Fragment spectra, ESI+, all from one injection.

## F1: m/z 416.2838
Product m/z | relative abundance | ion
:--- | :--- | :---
87.0433 | 28 | 
89.0589 | 726 | C4H9O2+
90.0621 | 25 | 
107.0695 | 49 | C4H11O3+
131.0692 | 22 | 
133.0850 | 999 | C6H13O3+
134.0883 | 58 | 
151.0956 | 21 | 
177.1110 | 291 | C8H17O4+
221.1371 | 39 | 
239.1476 | 31 | 
283.1736 | 42 | C12H27O7+
327.1995 | 39 | 
371.2252 | 186 | C16H35O9+ (loss of C2H7N)
372.2284 | 30 | 
Result: Likely formula C18H38O9 ([M+NH4]+, ion C18H42NO9+). Confidence 0.84. Retention 3.2 min.
Candidates for C18H38O9 [M+NH4]+, with the chance of each: 3,6,9,12,15,18,21,24-octaoxahexacosan-1-ol, CCOCCOCCOCCOCCOCCOCCOCCOCCO, p=0.41 | other, p=0.59

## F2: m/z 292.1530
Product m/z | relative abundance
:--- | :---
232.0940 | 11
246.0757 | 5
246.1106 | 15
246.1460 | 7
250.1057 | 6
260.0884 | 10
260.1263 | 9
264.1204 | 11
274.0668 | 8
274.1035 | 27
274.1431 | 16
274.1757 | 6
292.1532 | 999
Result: Best ion formula, uncertain: C16H22NO4+. This spectrum alone may not be enough to confirm it. Retention 3.1 min.

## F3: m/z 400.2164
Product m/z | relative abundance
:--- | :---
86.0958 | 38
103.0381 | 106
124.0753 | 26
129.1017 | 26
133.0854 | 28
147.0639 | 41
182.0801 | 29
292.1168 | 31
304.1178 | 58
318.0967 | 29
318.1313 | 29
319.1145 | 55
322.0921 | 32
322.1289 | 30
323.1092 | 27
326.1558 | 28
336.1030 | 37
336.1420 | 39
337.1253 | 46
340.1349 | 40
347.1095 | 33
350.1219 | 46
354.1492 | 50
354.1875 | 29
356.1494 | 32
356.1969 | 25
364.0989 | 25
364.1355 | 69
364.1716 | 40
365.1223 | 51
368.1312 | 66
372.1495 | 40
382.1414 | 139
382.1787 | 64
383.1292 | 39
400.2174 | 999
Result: Small ions: 147.0639 C6H11O4+, 133.0854 C6H13O3+, 129.1017 C6H13N2O+, 124.0753 C7H10NO+, 103.0381 C4H7O3+, 86.0958 C5H12N+. Possible markers: 133.0854 (polyethylene glycol unit), 86.0958 (leucine or isoleucine immonium). Retention 3.1 min.

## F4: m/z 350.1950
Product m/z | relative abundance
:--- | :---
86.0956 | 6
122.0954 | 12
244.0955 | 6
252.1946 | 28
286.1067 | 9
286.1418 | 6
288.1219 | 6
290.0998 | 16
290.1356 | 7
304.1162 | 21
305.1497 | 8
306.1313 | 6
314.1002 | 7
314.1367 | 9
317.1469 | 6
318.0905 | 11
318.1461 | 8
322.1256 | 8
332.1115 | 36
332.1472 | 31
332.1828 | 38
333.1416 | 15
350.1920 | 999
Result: Losses from the precursor: H2O to 332.1828. Small ions: 122.0954 C8H12N+, 86.0956 C5H12N+. Possible markers: 86.0956 (leucine or isoleucine immonium). Retention 3.1 min.

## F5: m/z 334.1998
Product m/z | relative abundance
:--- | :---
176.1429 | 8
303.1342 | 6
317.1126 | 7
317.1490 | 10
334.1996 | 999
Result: Ion formula C19H28NO4+; adduct and structure open. This scan alone may not settle the call. Retention 3.1 min.

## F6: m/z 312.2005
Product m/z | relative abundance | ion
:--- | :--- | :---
89.0590 | 125 | C4H9O2+
103.0387 | 25 | 
117.0539 | 999 | C5H9O3+
118.0572 | 45 | 
121.0851 | 31 | 
131.0693 | 28 | 
133.0851 | 255 | C6H13O3+
161.0801 | 98 | C7H13O4+
177.1118 | 23 | 
179.0909 | 32 | 
207.1015 | 24 | 
207.1227 | 78 | 
222.1125 | 24 | 
223.1159 | 28 | 
234.1098 | 41 | 
235.1167 | 41 | C10H19O6+ (loss of C3H11NO)
248.0905 | 41 | 
248.1258 | 40 | 
250.1063 | 31 | 
252.0838 | 36 | 
252.1219 | 43 | 
262.1058 | 41 | 
266.1009 | 45 | 
266.1373 | 126 | 
267.1052 | 32 | 
267.1426 | 428 | C11H23O7+ (loss of C2H7N)
276.0859 | 49 | 
276.1211 | 39 | 
280.0781 | 29 | 
280.1171 | 57 | 
289.1143 | 31 | 
294.0959 | 128 | 
294.1287 | 120 | 
294.1701 | 34 | 
294.2020 | 46 | 
295.1325 | 56 | 
Result: Likely formula C13H26O7 ([M+NH4]+, ion C13H30NO7+). This scan alone may not settle the call. Confidence 0.85. Retention 3.0 min.
Candidates for C13H26O7 [M+NH4]+, with the chance of each: CCOCCOCCOCCOCCOCC(=O)OC, p=0.11 | CCOC(=O)CCOCCOCCOCCOCCO, p=0.07 | other, p=0.82

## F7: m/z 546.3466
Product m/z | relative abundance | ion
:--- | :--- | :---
53.9178 | 16 | 
80.9136 | 15 | 
86.0964 | 16 | C5H12N+
89.0592 | 34 | C4H9O2+
114.0906 | 40 | C6H12NO+
116.0702 | 21 | C5H10NO2+
117.0540 | 18 | C5H9O3+
128.0814 | 30 | 
132.1009 | 319 | C6H14NO2+
133.0855 | 29 | C6H13O3+
145.0980 | 16 | 
168.0785 | 14 | 
170.0819 | 17 | 
191.0389 | 16 | 
211.1169 | 79 | C8H19O6+
217.0514 | 17 | 
220.1533 | 73 | C10H22NO4+
239.1122 | 159 | 
264.1798 | 42 | 
266.7765 | 17 | 
289.1139 | 19 | 
308.2070 | 49 | 
310.9473 | 17 | 
310.9789 | 16 | 
347.1199 | 21 | 
352.2320 | 45 | 
367.1698 | 37 | 
396.2599 | 32 | 
399.9239 | 18 | 
440.8053 | 16 | 
484.3075 | 53 | C22H46NO10+ (loss of C2H6O2)
496.9831 | 20 | 
514.1925 | 33 | 
528.1996 | 56 | 
546.3448 | 999 | C24H52NO12+ (precursor)
Result: Likely formula C24H51NO12 ([M+H]+, ion C24H52NO12+). Confidence 0.77. Retention 3.2 min.
Candidates for C24H51NO12 [M+H]+, with the chance of each: NCCOCCOCCOCCOCCOCCOCCOCCOCCOCCOCCOCCO, p=0.12 | OCCOCCNCCOCCOCCOCCOCCOCCOCCOCCOCCOCCO (in silico), p=0.05 | other, p=0.83

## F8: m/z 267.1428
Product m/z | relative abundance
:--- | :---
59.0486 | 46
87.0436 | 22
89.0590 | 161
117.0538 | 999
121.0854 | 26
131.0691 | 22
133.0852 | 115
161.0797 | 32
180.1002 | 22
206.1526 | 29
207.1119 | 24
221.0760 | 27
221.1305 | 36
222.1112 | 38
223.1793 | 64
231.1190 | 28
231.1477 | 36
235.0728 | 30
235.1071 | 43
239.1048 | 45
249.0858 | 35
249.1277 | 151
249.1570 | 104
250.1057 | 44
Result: Small ions: 133.0852 C6H13O3+, 117.0538 C5H9O3+, 89.0590 C4H9O2+. Possible markers: 89.0590 (polyethylene glycol unit). Candidate ion formulas, none certain: C11H23O7+ (score 0.37, explains 43%). Retention 3.1 min.

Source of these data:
Source given for the study: environmental samples
Acquired on: LTQ Orbitrap Elite
Study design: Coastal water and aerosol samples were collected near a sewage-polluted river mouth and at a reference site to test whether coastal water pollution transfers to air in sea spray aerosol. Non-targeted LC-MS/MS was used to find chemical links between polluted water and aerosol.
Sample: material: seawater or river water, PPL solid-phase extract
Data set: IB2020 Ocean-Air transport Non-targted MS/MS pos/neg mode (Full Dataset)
